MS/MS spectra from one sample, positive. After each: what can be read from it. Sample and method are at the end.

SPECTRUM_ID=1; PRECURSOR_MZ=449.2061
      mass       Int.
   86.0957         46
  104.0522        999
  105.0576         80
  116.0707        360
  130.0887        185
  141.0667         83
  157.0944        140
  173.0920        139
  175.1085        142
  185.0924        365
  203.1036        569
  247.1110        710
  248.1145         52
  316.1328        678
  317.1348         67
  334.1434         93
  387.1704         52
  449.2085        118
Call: Likely CSCCC(NC(=O)C(NC(=O)C(N)C(C)O)C(C)O)C(=O)N1CCCC1C(=O)O or a close isomer (C18H32N4O7S, [M+H]+). Likely class: Carboxylic acids and derivatives. Estimated probability 0.78. RT 110 s.
Chance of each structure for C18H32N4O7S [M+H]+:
- 78% CSCCC(NC(=O)C(NC(=O)C(N)C(C)O)C(C)O)C(=O)N1CCCC1C(=O)O
- 22% other
Fragment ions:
- 86.0957: C5H12N+
- 104.0522: C4H10NS+
- 116.0707: C5H10NO2+
- 141.0667: C6H9N2O2+
- 173.0920: C7H13N2O3+
- 175.1085: C7H15N2O3+
- 185.0924: C8H13N2O3+
- 203.1036: C8H15N2O4+
- 247.1110: C10H19N2O3S+
- 316.1328: C13H22N3O4S+
- 334.1434: C13H24N3O5S+
- 387.1704: C16H27N4O5S+
- 449.2085: precursor

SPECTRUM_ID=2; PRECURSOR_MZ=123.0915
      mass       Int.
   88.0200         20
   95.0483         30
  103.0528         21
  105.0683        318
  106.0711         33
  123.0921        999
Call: Best ion formula, uncertain: C7H11N2+. This scan alone may not settle the call. RT 110 s.

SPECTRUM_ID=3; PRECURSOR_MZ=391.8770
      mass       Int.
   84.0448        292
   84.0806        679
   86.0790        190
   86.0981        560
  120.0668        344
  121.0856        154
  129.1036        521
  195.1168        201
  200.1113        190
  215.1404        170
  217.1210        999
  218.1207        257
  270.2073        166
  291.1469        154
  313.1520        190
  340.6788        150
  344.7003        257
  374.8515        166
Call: Precursor loses NH3 to 374.8515. Low-mass fragments fit 121.0856 C5H13O3+, 84.0806 C5H10N+, 84.0448 C4H6NO+. RT 111 s.

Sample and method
Organism listed for the study: Escherichia coli
Instrument: maXis 4G
Sample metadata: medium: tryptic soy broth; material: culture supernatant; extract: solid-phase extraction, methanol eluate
Study: AMG Bloom Attack
Tags: bacteria, cultures, bloom
Accession: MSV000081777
